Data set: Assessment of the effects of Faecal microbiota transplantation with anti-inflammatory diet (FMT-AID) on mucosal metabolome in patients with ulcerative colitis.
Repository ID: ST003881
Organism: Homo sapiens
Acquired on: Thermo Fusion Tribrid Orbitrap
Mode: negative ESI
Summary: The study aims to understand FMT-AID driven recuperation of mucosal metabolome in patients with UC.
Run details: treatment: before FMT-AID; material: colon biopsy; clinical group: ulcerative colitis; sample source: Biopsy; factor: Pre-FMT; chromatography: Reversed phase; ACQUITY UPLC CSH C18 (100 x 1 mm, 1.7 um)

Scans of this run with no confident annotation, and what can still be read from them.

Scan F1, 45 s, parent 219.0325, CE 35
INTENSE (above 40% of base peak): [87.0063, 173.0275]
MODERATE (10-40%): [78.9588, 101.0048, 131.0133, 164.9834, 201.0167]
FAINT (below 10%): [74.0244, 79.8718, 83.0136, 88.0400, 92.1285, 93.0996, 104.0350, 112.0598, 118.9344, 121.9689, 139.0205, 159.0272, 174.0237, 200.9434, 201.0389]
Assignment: Neutral losses: CH2O2 to 173.0275. The spectrum may be mixed.

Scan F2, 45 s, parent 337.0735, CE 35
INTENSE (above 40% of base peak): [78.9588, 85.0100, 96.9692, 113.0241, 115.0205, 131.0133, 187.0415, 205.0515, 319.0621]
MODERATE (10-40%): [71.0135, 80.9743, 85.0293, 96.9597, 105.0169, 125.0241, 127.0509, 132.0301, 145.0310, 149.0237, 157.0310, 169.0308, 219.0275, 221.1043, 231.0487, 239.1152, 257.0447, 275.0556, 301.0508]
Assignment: Neutral losses: H2O to 319.0621, 2 H2O to 301.0508.

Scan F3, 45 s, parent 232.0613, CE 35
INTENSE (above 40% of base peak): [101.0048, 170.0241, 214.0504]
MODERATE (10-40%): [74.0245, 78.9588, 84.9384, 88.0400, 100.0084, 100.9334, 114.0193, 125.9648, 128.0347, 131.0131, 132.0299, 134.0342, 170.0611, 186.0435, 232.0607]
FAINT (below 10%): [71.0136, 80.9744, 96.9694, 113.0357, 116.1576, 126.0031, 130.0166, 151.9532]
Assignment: Neutral losses: H2O to 214.0504.

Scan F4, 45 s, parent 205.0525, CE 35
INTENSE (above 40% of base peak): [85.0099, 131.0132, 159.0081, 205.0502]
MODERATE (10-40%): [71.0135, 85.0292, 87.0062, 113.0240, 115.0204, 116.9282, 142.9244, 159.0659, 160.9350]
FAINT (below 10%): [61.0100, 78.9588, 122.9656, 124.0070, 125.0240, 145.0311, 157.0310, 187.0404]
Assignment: Tentative composition C11H9O4-. Confidence 0.83. The spectrum may be mixed.
Fragment ions: 205.0502 precursor; 187.0404 C11H7O3-; 125.0240 C6H5O3-; 113.0240 C5H5O3-; 85.0292 C4H5O2-; 71.0135 C3H3O2-

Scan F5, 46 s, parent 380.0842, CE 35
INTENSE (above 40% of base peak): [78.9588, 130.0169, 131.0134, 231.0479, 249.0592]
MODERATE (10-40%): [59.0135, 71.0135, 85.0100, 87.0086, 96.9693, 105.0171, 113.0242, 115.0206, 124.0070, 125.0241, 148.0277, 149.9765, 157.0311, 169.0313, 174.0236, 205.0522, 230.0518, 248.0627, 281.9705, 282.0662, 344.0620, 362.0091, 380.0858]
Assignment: Neutral losses: 2 H2O to 344.0620. Ranked ion formulas (unconfirmed): C16H19N3O4PS- 0.17.

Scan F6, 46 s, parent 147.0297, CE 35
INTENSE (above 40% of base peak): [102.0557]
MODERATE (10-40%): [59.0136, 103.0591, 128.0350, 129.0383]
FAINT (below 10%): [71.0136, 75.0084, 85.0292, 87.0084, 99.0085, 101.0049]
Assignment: Ion formula C5H7O5-; adduct and structure open. Much of the strong signal is not assigned to this ion.

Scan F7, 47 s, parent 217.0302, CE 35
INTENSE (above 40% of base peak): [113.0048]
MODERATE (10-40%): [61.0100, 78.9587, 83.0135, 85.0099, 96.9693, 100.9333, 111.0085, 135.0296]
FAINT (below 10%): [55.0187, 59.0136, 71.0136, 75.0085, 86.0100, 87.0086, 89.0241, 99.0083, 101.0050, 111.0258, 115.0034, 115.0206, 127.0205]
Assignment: Not annotated.

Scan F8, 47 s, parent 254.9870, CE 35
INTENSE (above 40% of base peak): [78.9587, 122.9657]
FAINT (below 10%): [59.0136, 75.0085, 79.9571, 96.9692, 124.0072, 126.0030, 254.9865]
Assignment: Reads as inorganic or metal-containing ion. Confidence 0.80.

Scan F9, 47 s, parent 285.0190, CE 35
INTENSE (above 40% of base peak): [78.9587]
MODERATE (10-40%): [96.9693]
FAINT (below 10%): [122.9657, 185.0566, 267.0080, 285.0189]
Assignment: Reads as inorganic or metal-containing ion. Confidence 0.80.

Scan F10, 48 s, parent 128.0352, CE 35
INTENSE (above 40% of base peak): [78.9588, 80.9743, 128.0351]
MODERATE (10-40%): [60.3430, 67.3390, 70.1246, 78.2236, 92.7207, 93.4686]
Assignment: Tentative composition C5H6NO3-. This ion alone may not settle the call. Much of the strong signal is not assigned to this ion.

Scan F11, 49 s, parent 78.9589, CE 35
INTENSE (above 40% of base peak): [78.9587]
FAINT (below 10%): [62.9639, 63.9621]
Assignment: Ion formula O3P-; adduct and structure open. May be an in-source fragment.

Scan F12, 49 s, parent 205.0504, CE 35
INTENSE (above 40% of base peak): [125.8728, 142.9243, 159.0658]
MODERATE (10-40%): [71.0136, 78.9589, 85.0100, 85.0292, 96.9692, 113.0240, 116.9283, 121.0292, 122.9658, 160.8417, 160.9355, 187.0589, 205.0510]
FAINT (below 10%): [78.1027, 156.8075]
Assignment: Tentative composition C11H9O4-. A better scan would help confirm this. Much of the strong signal is not assigned to this ion.

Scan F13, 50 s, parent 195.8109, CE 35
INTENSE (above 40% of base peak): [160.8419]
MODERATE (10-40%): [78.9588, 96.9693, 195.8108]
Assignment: Reads as inorganic or metal-containing ion. Confidence 0.80.

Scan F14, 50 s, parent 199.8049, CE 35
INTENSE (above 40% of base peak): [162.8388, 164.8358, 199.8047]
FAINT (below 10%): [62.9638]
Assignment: Reads as inorganic or metal-containing ion. A better scan would help confirm this. Confidence 0.78.

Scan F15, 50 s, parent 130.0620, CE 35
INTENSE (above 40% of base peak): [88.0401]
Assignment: C4H8N3O2-; most likely C4H9N3O2 as [M-H]-. No structure assigned. A better scan would help confirm this. Confidence 0.76.
Fragment ions: 88.0401 C3H6NO2-
Ranked candidates for C4H9N3O2 [M-H]-: Creatine, CN(CC(=O)O)C(=N)N, p=0.32; not listed, p=0.68
